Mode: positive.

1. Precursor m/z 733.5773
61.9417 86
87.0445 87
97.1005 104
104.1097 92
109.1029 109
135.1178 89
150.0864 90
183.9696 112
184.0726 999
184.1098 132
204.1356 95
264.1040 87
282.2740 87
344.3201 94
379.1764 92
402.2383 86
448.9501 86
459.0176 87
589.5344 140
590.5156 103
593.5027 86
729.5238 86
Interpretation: Fragments with one fitting formula: 135.1178 C10H15+, 97.1005 C7H13+, 87.0445 C4H7O2+. Observed at 7.8 min.

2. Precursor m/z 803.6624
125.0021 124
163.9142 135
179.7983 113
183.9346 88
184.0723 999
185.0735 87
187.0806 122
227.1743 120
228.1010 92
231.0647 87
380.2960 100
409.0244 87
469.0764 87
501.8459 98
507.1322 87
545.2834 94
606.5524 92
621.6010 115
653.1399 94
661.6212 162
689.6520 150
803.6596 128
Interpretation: Tentatively the lipid SM 40:1;O3 (C45H91N2O7P, [M+H]+). Confidence 0.57. Observed at 7.9 min.
Peak formulas, by exact mass: 803.6596 = precursor | 621.6010 = C44H77O+ (loss of CH15N2O6P) | 380.2960 = C26H38NO+ | 227.1743 = C12H23N2O2+ | 184.0723 = C5H15NO4P+

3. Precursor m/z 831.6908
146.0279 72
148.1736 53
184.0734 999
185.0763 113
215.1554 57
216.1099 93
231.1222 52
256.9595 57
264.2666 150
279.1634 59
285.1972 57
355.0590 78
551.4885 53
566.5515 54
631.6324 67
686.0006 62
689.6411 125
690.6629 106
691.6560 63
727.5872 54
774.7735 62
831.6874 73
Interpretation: Tentative composition C47H96N2O7P+. A better scan would help confirm this. Confidence 0.73. Observed at 7.9 min.
Peak formulas, by exact mass: 831.6874 = precursor | 566.5515 = C36H72NO3+ | 551.4885 = C30H68N2O4P+ | 264.2666 = C18H34N+ | 184.0734 = C5H15NO4P+

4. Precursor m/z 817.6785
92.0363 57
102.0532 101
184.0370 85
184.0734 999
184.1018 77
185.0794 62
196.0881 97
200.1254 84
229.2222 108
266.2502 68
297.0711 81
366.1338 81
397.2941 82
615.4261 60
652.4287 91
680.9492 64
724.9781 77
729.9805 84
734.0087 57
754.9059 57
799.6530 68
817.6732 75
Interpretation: Tentatively the lipid PC O-38:2 (C46H90NO7P, [M+NH4]+). Confidence 0.58. Observed at 7.1 min.
Peak formulas, by exact mass: 817.6732 = precursor | 184.0734 = C5H15NO4P+ | 184.0370 = C4H11NO5P+

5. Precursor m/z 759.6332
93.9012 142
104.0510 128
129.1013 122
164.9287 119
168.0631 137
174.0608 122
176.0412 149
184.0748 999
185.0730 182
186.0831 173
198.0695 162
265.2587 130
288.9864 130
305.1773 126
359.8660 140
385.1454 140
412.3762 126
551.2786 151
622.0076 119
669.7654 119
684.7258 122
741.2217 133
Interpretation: Tentatively the lipid SM 38:1;O2 (C43H87N2O6P, [M+H]+). A better scan would help confirm this. Confidence 0.65. Observed at 7.8 min.
Peak formulas, by exact mass: 412.3762 = C25H50NO3+ | 129.1013 = C6H13N2O+

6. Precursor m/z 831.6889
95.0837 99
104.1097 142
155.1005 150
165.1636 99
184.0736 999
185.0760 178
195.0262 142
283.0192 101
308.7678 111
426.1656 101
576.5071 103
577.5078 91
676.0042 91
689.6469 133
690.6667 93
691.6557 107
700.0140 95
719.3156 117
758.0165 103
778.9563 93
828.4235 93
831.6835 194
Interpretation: Tentative composition C47H96N2O7P+. A better scan would help confirm this. Observed at 7.0 min.

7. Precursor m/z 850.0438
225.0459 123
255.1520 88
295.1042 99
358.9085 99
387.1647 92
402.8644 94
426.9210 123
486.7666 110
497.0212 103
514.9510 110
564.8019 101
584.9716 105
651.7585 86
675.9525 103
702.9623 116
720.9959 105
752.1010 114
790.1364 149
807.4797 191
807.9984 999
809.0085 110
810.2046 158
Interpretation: Precursor loses C3H6 to 807.9984, C5H7NO3 to 720.9959. Observed at 5.3 min.

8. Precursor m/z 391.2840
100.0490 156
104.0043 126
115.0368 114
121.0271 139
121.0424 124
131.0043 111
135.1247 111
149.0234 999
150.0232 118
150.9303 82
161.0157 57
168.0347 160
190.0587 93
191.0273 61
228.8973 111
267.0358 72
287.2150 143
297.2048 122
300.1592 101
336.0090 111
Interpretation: Likely formula C24H38O4 ([M+H]+, ion C24H39O4+). Much of the strong signal is not assigned to this ion. Observed at 4.9 min.

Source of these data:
MS platform: maXis
Run type: blank
Dataset: CF Strains ASM Media
Repository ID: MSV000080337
